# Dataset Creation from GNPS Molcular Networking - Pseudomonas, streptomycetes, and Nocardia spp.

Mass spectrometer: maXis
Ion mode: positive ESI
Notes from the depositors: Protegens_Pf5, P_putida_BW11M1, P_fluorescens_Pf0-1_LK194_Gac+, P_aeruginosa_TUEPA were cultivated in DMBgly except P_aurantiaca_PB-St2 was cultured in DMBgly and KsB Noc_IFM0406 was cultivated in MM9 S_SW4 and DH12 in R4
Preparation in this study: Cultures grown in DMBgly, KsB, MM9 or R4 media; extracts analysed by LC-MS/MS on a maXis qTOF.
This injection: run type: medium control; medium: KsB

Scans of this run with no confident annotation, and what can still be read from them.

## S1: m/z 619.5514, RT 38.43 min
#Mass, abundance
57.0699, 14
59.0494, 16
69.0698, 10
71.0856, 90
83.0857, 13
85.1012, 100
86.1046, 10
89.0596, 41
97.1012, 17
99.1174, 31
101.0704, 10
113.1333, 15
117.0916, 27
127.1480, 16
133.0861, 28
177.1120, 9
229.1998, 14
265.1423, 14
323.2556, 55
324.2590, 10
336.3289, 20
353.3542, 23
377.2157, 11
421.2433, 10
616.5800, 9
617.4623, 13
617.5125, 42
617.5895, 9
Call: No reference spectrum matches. Formula: undetermined. Fragments with one fitting formula: 133.0861 C6H13O3+, 127.1480 C9H19+, 117.0916 C6H13O2+, 113.1333 C8H17+, 99.1174 C7H15+, 97.1012 C7H13+, 89.0596 C4H9O2+, 85.1012 C6H13+, 83.0857 C6H11+, 71.0856 C5H11+, 69.0698 C5H9+, 59.0494 C3H7O+, 57.0699 C4H9+. Commonly read as 133.0861 (polyethylene glycol unit), 89.0596 (polyethylene glycol unit), though other structures fit.

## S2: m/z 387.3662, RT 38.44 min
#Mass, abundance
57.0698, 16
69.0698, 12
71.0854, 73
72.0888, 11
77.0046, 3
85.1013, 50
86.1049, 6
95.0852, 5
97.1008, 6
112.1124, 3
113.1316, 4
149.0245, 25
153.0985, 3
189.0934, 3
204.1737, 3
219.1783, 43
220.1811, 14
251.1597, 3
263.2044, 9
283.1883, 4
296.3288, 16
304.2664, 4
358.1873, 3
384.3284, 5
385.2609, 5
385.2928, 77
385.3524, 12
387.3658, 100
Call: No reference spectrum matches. Formula: undetermined. Fragments with one fitting formula: 97.1008 C7H13+, 95.0852 C7H11+, 85.1013 C6H13+, 71.0854 C5H11+, 69.0698 C5H9+, 57.0698 C4H9+.

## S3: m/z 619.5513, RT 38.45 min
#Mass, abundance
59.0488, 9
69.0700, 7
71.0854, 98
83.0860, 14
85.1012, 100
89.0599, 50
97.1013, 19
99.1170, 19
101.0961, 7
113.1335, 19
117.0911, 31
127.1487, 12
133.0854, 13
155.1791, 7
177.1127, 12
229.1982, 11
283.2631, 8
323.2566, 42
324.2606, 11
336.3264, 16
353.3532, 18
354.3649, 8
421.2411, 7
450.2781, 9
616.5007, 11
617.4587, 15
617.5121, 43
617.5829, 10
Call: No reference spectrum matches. Formula: undetermined. Fragments with one fitting formula: 155.1791 C11H23+, 127.1487 C9H19+, 117.0911 C6H13O2+, 113.1335 C8H17+, 99.1170 C7H15+, 97.1013 C7H13+, 89.0599 C4H9O2+, 85.1012 C6H13+, 83.0860 C6H11+, 71.0854 C5H11+, 69.0700 C5H9+, 59.0488 C3H7O+. Commonly read as 89.0599 (polyethylene glycol unit), though other structures fit.

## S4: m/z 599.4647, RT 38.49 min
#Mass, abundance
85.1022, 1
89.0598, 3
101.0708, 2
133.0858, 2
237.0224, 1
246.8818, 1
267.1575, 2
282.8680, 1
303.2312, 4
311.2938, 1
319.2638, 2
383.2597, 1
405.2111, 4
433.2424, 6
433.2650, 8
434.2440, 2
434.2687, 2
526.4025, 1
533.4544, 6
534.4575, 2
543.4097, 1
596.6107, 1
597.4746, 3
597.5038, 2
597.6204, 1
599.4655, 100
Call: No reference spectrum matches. Formula: undetermined. Fragments with one fitting formula: 101.0708 C4H9N2O+, 89.0598 C4H9O2+. Commonly read as 89.0598 (polyethylene glycol unit), though other structures fit.

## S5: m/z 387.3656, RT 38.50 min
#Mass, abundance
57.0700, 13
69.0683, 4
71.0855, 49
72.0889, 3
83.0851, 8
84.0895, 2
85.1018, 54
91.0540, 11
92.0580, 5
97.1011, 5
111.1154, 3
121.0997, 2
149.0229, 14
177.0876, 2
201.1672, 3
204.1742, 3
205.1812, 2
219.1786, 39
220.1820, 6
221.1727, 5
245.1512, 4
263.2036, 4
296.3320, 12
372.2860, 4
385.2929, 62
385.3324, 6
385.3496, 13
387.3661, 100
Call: Likely formula C24H50OS ([M+H]+, ion C24H51OS+). (p = 0.80).
Annotated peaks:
387.3661 precursor
219.1786 C12H27OS+
201.1672 C12H25S+
97.1011 C7H13+
85.1018 C6H13+
83.0851 C6H11+
71.0855 C5H11+
57.0700 C4H9+
Chance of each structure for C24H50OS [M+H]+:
1-dodecylsulfinyldodecane, CCCCCCCCCCCCS(=O)CCCCCCCCCCCC: 0.29
5-dodecan-5-ylsulfinyldodecane, CCCCCCCC(CCCC)S(=O)C(CCCC)CCCCCCC: 0.06
none of these: 0.65

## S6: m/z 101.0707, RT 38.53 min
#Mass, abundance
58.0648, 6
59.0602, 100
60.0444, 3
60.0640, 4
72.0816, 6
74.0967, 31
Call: Likely formula C4H8N2O ([M+H]+, ion C4H9N2O+). Likely class: Carboxylic acids and derivatives. A better scan would help confirm this. (p = 0.76).
Annotated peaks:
59.0602 C2H7N2+ (loss of C2H2O)
58.0648 C3H8N+ (loss of HNCO)
Chance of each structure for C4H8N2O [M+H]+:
N-(1-aminoethylidene)acetamide, CC(=O)N=C(C)N: 0.18
N-(methyliminomethyl)acetamide, CN=CNC(C)=O: 0.04
none of these: 0.78

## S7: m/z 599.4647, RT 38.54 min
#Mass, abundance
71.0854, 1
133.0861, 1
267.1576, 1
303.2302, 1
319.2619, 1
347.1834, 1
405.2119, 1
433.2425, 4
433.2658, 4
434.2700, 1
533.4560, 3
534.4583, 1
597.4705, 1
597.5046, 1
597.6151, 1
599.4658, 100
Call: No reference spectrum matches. Formula: undetermined. Fragments with one fitting formula: 133.0861 C6H13O3+, 71.0854 C5H11+. Commonly read as 133.0861 (polyethylene glycol unit), though other structures fit.

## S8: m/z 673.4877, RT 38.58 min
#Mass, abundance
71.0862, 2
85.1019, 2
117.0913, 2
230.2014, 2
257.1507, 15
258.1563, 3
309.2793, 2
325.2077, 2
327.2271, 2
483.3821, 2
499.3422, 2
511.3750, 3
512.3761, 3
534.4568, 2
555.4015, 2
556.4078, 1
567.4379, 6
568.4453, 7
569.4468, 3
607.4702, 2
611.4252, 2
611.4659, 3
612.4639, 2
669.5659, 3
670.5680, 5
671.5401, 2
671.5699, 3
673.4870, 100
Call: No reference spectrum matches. Formula: undetermined. Fragments with one fitting formula: 117.0913 C6H13O2+, 85.1019 C6H13+, 71.0862 C5H11+.

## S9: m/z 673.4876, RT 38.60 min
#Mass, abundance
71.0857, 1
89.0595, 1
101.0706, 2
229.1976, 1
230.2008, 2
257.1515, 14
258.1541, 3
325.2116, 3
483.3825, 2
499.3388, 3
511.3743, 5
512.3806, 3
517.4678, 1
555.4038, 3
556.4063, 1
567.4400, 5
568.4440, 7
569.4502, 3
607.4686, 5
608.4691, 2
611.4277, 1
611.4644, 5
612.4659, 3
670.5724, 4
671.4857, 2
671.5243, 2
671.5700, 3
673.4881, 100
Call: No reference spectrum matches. Formula: undetermined. Fragments with one fitting formula: 101.0706 C4H9N2O+, 89.0595 C4H9O2+, 71.0857 C5H11+.

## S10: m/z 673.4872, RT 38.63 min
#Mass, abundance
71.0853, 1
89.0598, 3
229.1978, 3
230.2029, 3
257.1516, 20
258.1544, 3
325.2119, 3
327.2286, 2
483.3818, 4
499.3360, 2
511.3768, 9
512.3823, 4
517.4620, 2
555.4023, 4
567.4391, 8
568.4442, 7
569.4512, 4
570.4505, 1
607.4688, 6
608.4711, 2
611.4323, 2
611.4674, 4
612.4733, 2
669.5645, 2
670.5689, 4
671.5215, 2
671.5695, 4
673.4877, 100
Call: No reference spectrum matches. Formula: undetermined. Fragments with one fitting formula: 89.0598 C4H9O2+, 71.0853 C5H11+. Commonly read as 89.0598 (polyethylene glycol unit), though other structures fit.

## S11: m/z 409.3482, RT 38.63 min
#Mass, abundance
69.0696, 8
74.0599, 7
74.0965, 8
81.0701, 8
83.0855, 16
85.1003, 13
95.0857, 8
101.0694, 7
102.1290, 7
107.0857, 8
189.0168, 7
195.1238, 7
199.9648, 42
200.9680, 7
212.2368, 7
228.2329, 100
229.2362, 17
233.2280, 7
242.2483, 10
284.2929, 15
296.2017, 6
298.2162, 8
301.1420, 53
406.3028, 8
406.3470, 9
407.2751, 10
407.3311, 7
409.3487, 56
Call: Best ion formula, uncertain: C24H50NaOS+. Another ion of the same compound would help confirm this. Much of the strong signal is not assigned to this ion.

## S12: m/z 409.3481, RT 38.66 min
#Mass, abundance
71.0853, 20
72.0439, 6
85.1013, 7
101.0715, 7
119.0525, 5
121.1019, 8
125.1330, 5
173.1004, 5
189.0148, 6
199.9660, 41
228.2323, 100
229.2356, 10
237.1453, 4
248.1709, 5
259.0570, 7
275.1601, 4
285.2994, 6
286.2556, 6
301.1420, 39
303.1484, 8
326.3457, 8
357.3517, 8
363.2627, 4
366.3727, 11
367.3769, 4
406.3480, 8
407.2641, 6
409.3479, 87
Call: Best ion formula, uncertain: C24H50NaOS+. Another ion of the same compound would help confirm this. Much of the strong signal is not assigned to this ion.

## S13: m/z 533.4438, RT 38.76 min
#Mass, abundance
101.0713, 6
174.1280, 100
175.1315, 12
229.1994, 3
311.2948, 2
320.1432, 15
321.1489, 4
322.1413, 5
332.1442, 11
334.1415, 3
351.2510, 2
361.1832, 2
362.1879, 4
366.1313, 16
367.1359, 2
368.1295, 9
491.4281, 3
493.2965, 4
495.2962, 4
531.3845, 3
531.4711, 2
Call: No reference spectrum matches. Formula: undetermined. Fragments with one fitting formula: 174.1280 C12H16N+, 101.0713 C4H9N2O+.

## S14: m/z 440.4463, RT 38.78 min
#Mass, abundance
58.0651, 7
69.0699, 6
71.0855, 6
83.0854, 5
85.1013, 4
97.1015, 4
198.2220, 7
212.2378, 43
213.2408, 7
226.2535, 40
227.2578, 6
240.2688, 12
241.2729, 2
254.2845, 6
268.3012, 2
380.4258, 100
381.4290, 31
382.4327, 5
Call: Likely formula C28H57NO2 ([M+H]+, ion C28H58NO2+). (p = 0.90).
Annotated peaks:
380.4258 C26H54N+ (loss of C2H4O2)
254.2845 C17H36N+
240.2688 C16H34N+
226.2535 C15H32N+
212.2378 C14H30N+
198.2220 C13H28N+
83.0854 C6H11+
71.0855 C5H11+
69.0699 C5H9+
58.0651 C3H8N+

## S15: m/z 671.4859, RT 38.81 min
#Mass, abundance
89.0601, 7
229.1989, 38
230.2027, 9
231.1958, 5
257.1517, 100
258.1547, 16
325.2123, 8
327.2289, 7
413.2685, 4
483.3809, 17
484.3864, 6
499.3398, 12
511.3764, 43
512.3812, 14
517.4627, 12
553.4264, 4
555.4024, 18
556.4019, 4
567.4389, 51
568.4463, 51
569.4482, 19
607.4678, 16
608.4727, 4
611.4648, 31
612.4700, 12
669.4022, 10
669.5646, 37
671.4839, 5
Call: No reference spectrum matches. Formula: undetermined. Precursor loses C2H4O2 to 611.4648. Fragments with one fitting formula: 89.0601 C4H9O2+.

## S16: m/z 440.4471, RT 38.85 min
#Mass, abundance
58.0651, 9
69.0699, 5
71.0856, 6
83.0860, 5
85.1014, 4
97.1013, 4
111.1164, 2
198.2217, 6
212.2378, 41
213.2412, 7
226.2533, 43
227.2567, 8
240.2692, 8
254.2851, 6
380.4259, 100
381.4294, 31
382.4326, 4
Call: Likely formula C28H57NO2 ([M+H]+, ion C28H58NO2+). (p = 0.90).
Annotated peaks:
380.4259 C26H54N+ (loss of C2H4O2)
254.2851 C17H36N+
240.2692 C16H34N+
226.2533 C15H32N+
212.2378 C14H30N+
198.2217 C13H28N+
97.1013 C7H13+
85.1014 C6H13+
83.0860 C6H11+
71.0856 C5H11+
69.0699 C5H9+
58.0651 C3H8N+

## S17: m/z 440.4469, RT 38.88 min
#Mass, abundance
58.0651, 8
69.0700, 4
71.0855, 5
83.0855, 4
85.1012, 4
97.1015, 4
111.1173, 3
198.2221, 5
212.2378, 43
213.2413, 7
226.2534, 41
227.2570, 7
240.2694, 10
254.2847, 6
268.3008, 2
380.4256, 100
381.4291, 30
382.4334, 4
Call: Likely formula C28H57NO2 ([M+H]+, ion C28H58NO2+). (p = 0.90).
Annotated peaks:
380.4256 C26H54N+ (loss of C2H4O2)
254.2847 C17H36N+
240.2694 C16H34N+
226.2534 C15H32N+
212.2378 C14H30N+
198.2221 C13H28N+
85.1012 C6H13+
83.0855 C6H11+
71.0855 C5H11+
69.0700 C5H9+
58.0651 C3H8N+

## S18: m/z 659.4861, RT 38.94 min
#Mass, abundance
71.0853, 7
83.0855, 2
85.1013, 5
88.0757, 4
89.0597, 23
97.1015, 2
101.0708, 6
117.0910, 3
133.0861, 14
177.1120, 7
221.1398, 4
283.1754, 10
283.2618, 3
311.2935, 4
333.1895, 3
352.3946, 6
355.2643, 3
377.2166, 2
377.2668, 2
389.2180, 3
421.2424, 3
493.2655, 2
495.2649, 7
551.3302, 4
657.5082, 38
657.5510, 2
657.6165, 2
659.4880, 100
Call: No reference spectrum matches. Formula: undetermined. Fragments with one fitting formula: 133.0861 C6H13O3+, 101.0708 C4H9N2O+, 97.1015 C7H13+, 89.0597 C4H9O2+, 88.0757 C4H10NO+, 85.1013 C6H13+, 83.0855 C6H11+, 71.0853 C5H11+. Commonly read as 133.0861 (polyethylene glycol unit), 89.0597 (polyethylene glycol unit), though other structures fit.

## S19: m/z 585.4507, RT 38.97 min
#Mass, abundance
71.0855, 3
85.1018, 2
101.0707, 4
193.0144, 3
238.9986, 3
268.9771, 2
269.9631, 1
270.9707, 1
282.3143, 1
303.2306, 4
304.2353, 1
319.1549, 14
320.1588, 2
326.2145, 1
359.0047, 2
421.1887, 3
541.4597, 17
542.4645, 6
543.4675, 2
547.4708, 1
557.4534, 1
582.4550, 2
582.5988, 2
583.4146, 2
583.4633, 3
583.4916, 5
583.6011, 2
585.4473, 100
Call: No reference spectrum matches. Formula: undetermined. Fragments with one fitting formula: 101.0707 C4H9N2O+, 85.1018 C6H13+, 71.0855 C5H11+.
